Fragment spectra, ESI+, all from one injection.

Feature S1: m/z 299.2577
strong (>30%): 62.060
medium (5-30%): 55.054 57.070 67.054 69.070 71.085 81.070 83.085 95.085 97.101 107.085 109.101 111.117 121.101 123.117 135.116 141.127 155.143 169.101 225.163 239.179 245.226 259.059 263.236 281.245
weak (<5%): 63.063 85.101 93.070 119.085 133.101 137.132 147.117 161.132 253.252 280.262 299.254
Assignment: Likely formula C18H34O3 ([M+H]+, ion C18H35O3+). Likely class: Fatty Acyls. Estimated probability 0.79. Retention 6.9 min.
Assigned peaks: 55.054: C4H7+; 57.070: C4H9+; 67.054: C5H7+; 69.070: C5H9+; 71.085: C5H11+; 81.070: C6H9+; 83.085: C6H11+; 85.101: C6H13+; 93.070: C7H9+; 95.085: C7H11+; 97.101: C7H13+; 107.085: C8H11+ (loss of C10H24O3); 109.101: C8H13+ (loss of C10H22O3); 111.117: C8H15+ (loss of C10H20O3); 121.101: C9H13+ (loss of C9H22O3); 123.117: C9H15+ (loss of C9H20O3); 133.101: C10H13+ (loss of C8H22O3); 135.116: C10H15+ (loss of C8H20O3); 141.127: C9H17O+ (loss of C9H18O2); 155.143: C10H19O+ (loss of C8H16O2); 245.226: C18H29+ (loss of 3 H2O); 263.236: C18H31O+ (loss of 2 H2O); 299.254: C18H35O3+ precursor
Structure candidates for C18H34O3 [M+H]+, most likely first: 9-Oxooctadecanoic acid, CCCCCCCCCC(=O)CCCCCCCC(=O)O, p=46%; 10-Oxooctadecanoic acid, CCCCCCCCC(=O)CCCCCCCCC(=O)O, p=5%; FA 18:1+1O, CCCCCCCCC1OC1CCCCCCCC(=O)O, p=4%; none of these, p=45%

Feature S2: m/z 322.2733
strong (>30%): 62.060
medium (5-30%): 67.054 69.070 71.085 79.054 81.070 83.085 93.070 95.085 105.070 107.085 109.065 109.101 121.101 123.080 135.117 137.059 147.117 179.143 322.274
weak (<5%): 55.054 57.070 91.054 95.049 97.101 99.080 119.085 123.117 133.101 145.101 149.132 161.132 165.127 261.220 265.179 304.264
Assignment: Tentatively the lipid NAE 18:3 (C20H35NO2, [M+H]+). Estimated probability 0.95. Retention 6.9 min.
Assigned peaks: 57.070: C4H9+; 62.060: C2H8NO+; 67.054: C5H7+; 69.070: C5H9+; 71.085: C5H11+; 79.054: C6H7+; 81.070: C6H9+; 83.085: C6H11+; 93.070: C7H9+; 95.085: C7H11+; 97.101: C7H13+; 105.070: C8H9+; 107.085: C8H11+; 109.065: C7H9O+; 109.101: C8H13+; 121.101: C9H13+; 123.080: C8H11O+ (loss of C12H25NO); 123.117: C9H15+ (loss of C11H21NO2); 133.101: C10H13+ (loss of C10H23NO2); 135.117: C10H15+ (loss of C10H21NO2); 137.059: C8H9O2+ (loss of C12H27N); 147.117: C11H15+ (loss of C9H21NO2); 165.127: C11H17O+ (loss of C9H19NO); 179.143: C12H19O+ (loss of C8H17NO); 261.220: C18H29O+ (loss of C2H7NO); 322.274: C20H36NO2+ precursor

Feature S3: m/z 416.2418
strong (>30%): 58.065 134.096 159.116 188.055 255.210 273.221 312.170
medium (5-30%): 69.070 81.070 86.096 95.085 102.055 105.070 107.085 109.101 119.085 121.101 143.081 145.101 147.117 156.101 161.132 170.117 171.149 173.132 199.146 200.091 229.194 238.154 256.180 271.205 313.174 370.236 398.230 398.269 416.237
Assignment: Likely formula C24H33NO5 ([M+H]+, ion C24H34NO5+). Estimated probability 0.80. Retention 7.0 min.
Assigned peaks: 58.065: C3H8N+; 69.070: C5H9+; 81.070: C6H9+; 86.096: C5H12N+; 95.085: C7H11+; 102.055: C4H8NO2+; 105.070: C8H9+; 107.085: C8H11+; 109.101: C8H13+; 119.085: C9H11+; 121.101: C9H13+; 134.096: C9H12N+; 145.101: C11H13+; 147.117: C11H15+; 156.101: C8H14NO2+; 159.116: C12H15+; 161.132: C12H17+; 170.117: C9H16NO2+; 173.132: C13H17+; 188.055: C7H10NO5+; 200.091: C9H14NO4+; 229.194: C17H25+ (loss of C7H9NO5); 255.210: C19H27+ (loss of C5H7NO5); 271.205: C19H27O+ (loss of C5H7NO4); 273.221: C19H29O+ (loss of C5H5NO4); 370.236: C23H32NO3+ (loss of CH2O2)

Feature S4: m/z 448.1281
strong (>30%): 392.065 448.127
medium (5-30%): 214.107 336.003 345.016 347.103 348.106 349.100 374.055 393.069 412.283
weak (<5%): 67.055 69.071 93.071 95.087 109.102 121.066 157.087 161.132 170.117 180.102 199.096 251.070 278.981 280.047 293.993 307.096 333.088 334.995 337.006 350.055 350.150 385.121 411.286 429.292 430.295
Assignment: Neutral losses: C4H8 to 392.065. Formula candidates: C18H28NO8P2+, score 0.24. Retention 7.0 min.

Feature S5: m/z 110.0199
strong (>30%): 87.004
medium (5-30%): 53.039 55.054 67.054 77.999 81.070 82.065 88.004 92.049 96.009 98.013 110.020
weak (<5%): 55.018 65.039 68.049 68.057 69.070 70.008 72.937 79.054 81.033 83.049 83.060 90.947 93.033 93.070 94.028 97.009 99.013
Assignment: Probably not a sample metabolite as such: magnesium adduct ion, MgC2H4N3O+. A better scan would help confirm this. Estimated probability 0.89. Retention 7.1 min.

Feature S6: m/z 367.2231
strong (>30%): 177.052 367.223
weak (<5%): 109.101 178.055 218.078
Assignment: Best ion formula, uncertain: C22H32NaO3+. Likely class: Prenol lipids. Estimated probability 0.81. Retention 7.2 min.
Assigned peaks: 177.052: C8H10NaO3+ (loss of C14H22); 367.223: C22H32NaO3+ precursor
Structure candidates for C22H32O3 [M+Na]+, most likely first: Tricycloalternarene 4a, COC1CCC(=O)C2=C1OC1(C)CC=C(C(C)CCC=C(C)C)C1C2, p=19%; Tricycloalternarene 4b, COC1CCC2=C(CC3C(C(C)CCC=C(C)C)=CCC3(C)O2)C1=O, p=16%; none of these, p=65%

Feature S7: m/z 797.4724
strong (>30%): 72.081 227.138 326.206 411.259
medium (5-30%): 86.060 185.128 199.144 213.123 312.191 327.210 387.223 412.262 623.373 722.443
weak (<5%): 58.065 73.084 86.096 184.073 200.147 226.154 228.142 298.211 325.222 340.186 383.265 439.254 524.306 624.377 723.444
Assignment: Low-mass fragments fit 86.060 C4H8NO+, 72.081 C4H10N+. Retention 7.2 min.

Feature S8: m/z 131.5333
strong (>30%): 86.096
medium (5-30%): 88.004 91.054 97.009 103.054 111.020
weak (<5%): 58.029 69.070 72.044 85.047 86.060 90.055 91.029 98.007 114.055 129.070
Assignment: Not annotated. Retention 7.3 min.

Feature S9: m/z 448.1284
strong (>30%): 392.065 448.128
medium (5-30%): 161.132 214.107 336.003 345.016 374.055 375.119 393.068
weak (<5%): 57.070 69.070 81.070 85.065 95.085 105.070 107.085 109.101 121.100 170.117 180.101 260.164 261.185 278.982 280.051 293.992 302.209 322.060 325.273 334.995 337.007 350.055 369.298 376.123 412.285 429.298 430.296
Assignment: Neutral losses: C4H8 to 392.065. Low-mass fragments fit 161.132 C12H17+. Formula candidates: C18H28NO8P2+, score 0.10. Retention 7.3 min.

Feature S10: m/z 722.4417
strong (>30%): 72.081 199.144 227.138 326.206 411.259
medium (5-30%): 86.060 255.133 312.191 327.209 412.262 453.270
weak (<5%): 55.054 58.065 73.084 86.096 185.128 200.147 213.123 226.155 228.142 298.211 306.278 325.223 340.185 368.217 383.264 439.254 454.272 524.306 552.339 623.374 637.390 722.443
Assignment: Best ion formula, uncertain: C35H60N7O9+. Estimated probability 0.51. Retention 7.3 min.
Assigned peaks: 72.081: C4H10N+; 86.060: C4H8NO+; 199.144: C10H19N2O2+; 227.138: C11H19N2O3+; 255.133: C12H19N2O4+; 312.191: C15H26N3O4+; 326.206: C16H28N3O4+; 453.270: C22H37N4O6+; 623.374: C30H51N6O8+ (loss of C5H9NO); 722.443: C35H60N7O9+ precursor

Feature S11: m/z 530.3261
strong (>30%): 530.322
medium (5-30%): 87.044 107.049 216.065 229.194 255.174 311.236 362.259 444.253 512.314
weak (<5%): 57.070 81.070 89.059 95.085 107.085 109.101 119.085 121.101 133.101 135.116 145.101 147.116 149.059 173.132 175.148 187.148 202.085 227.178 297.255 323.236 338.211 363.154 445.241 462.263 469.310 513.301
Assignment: Neutral losses: NH3 to 513.301, H2O to 512.314, C5H8 to 462.263. Formula candidates: C34H44NO4+, score 0.80; C29H49NNaO4S+, score 0.12. Under C34H44NO4+: main product ions: 513.301 C34H41O4+, 512.314 C34H42NO3+, 469.310 C33H41O2+, 462.263 C29H36NO4+, 444.253 C29H34NO3+, 338.211 C22H28NO2+, 323.236 C23H31O+, 311.236 C22H31O+, 255.174 C18H23O+, 229.194 C17H25+, 227.178 C17H23+, 216.065 C12H10NO3+, 202.085 C12H12NO2+, 187.148 C14H19+, 175.148 C13H19+, 173.132 C13H17+, 149.059 C9H9O2+, 147.116 C11H15+, 145.101 C11H13+, 135.116 C10H15+, 133.101 C10H13+, 121.101 C9H13+, 119.085 C9H11+, 109.101 C8H13+, 107.085 C8H11+, 107.049 C7H7O+, 95.085 C7H11+, 87.044 C4H7O2+, 81.070 C6H9+, 57.070 C4H9+. Retention 7.3 min.

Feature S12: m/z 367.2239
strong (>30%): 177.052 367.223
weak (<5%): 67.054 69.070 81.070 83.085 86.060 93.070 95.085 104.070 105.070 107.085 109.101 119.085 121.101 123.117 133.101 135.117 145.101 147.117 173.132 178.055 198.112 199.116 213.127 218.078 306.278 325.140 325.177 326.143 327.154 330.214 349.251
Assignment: Best ion formula, uncertain: C22H32NaO3+. Likely class: Prenol lipids. Estimated probability 0.81. Retention 7.3 min.
Assigned peaks: 177.052: C8H10NaO3+ (loss of C14H22); 367.223: C22H32NaO3+ precursor
Structure candidates for C22H32O3 [M+Na]+, most likely first: Tricycloalternarene 4a, COC1CCC(=O)C2=C1OC1(C)CC=C(C(C)CCC=C(C)C)C1C2, p=19%; Tricycloalternarene 4b, COC1CCC2=C(CC3C(C(C)CCC=C(C)C)=CCC3(C)O2)C1=O, p=16%; none of these, p=65%

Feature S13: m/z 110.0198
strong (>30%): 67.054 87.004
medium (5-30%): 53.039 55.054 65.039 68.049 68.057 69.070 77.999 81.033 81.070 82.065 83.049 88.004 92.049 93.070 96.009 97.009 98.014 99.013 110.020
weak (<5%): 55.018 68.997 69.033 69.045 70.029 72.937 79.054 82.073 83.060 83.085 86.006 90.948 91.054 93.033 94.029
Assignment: Probably not a sample metabolite as such: magnesium adduct ion, MgC2H4N3O+. A better scan would help confirm this. Estimated probability 0.89. Retention 7.5 min.

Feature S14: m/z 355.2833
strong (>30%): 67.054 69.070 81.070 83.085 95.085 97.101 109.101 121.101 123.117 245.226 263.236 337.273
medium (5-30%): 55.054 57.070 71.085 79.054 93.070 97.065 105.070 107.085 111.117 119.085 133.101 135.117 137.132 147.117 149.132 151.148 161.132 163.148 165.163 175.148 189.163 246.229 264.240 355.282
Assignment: Likely formula C21H38O4 ([M+H]+, ion C21H39O4+). Estimated probability 0.97. Retention 7.5 min.
Assigned peaks: 55.054: C4H7+; 57.070: C4H9+; 67.054: C5H7+; 69.070: C5H9+; 71.085: C5H11+; 79.054: C6H7+; 81.070: C6H9+; 83.085: C6H11+; 93.070: C7H9+; 95.085: C7H11+; 97.065: C6H9O+; 97.101: C7H13+; 105.070: C8H9+; 107.085: C8H11+; 109.101: C8H13+; 111.117: C8H15+; 119.085: C9H11+; 121.101: C9H13+; 123.117: C9H15+; 133.101: C10H13+; 135.117: C10H15+; 137.132: C10H17+; 147.117: C11H15+; 149.132: C11H17+; 151.148: C11H19+; 161.132: C12H17+ (loss of C9H22O4); 163.148: C12H19+ (loss of C9H20O4); 165.163: C12H21+ (loss of C9H18O4); 175.148: C13H19+ (loss of C8H20O4); 189.163: C14H21+ (loss of C7H18O4); 245.226: C18H29+ (loss of C3H10O4); 263.236: C18H31O+ (loss of C3H8O3); 337.273: C21H37O3+ (loss of H2O); 355.282: C21H39O4+ precursor

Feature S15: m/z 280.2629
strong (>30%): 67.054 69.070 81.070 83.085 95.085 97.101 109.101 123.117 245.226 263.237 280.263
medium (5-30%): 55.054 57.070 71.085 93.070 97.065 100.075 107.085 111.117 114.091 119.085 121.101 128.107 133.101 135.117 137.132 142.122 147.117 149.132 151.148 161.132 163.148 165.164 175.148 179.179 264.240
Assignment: Tentatively the lipid FA 18:2 amide (C18H33NO, [M+H]+). Estimated probability 0.66. Retention 7.6 min.
Assigned peaks: 55.054: C4H7+; 57.070: C4H9+; 67.054: C5H7+; 69.070: C5H9+; 71.085: C5H11+; 81.070: C6H9+ (loss of C12H25NO); 83.085: C6H11+ (loss of C12H23NO); 93.070: C7H9+ (loss of C11H25NO); 95.085: C7H11+ (loss of C11H23NO); 97.065: C6H9O+ (loss of C12H25N); 97.101: C7H13+ (loss of C11H21NO); 100.075: C5H10NO+ (loss of C13H24); 107.085: C8H11+ (loss of C10H23NO); 109.101: C8H13+ (loss of C10H21NO); 111.117: C8H15+ (loss of C10H19NO); 114.091: C6H12NO+ (loss of C12H22); 119.085: C9H11+ (loss of C9H23NO); 121.101: C9H13+ (loss of C9H21NO); 123.117: C9H15+ (loss of C9H19NO); 128.107: C7H14NO+ (loss of C11H20); 133.101: C10H13+ (loss of C8H21NO); 135.117: C10H15+ (loss of C8H19NO); 137.132: C10H17+ (loss of C8H17NO); 142.122: C8H16NO+ (loss of C10H18); 147.117: C11H15+ (loss of C7H19NO); 149.132: C11H17+ (loss of C7H17NO); 151.148: C11H19+ (loss of C7H15NO); 163.148: C12H19+ (loss of C6H15NO); 165.164: C12H21+ (loss of C6H13NO); 179.179: C13H23+ (loss of C5H11NO); 245.226: C18H29+ (loss of H2O + NH3); 263.237: C18H31O+ (loss of NH3); 280.263: C18H34NO+ precursor

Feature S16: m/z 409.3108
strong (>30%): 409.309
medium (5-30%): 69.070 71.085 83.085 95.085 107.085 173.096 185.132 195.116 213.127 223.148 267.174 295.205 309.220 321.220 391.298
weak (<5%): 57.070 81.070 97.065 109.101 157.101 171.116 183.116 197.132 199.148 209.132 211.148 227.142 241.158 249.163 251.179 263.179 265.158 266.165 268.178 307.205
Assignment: Best ion formula, uncertain: C28H41O2+. A better scan would help confirm this. Estimated probability 0.72. Retention 7.7 min.
Assigned peaks: 57.070: C4H9+; 69.070: C5H9+; 71.085: C5H11+; 81.070: C6H9+; 83.085: C6H11+; 95.085: C7H11+; 97.065: C6H9O+; 107.085: C8H11+; 109.101: C8H13+; 157.101: C12H13+; 171.116: C13H15+; 173.096: C12H13O+; 183.116: C14H15+; 185.132: C14H17+; 195.116: C15H15+; 197.132: C15H17+; 199.148: C15H19+; 209.132: C16H17+; 211.148: C16H19+ (loss of C12H22O2); 213.127: C15H17O+ (loss of C13H24O); 223.148: C17H19+ (loss of C11H22O2); 227.142: C16H19O+ (loss of C12H22O); 241.158: C17H21O+ (loss of C11H20O); 249.163: C19H21+ (loss of C9H20O2); 251.179: C19H23+ (loss of C9H18O2); 263.179: C20H23+ (loss of C8H18O2); 265.158: C19H21O+ (loss of C9H20O); 266.165: C19H22O+•; 267.174: C19H23O+ (loss of C9H18O); 295.205: C21H27O+ (loss of C7H14O); 307.205: C22H27O+ (loss of C6H14O); 309.220: C22H29O+ (loss of C6H12O); 321.220: C23H29O+ (loss of C5H12O); 391.298: C28H39O+ (loss of H2O); 409.309: C28H41O2+ precursor

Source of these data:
Acquired on: Q Exactive
Study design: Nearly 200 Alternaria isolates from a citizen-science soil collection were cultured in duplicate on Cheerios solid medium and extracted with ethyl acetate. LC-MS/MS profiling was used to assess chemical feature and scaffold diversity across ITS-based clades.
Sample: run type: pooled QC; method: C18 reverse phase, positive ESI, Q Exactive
Study: Chemical and Genetic Fungal Diversity
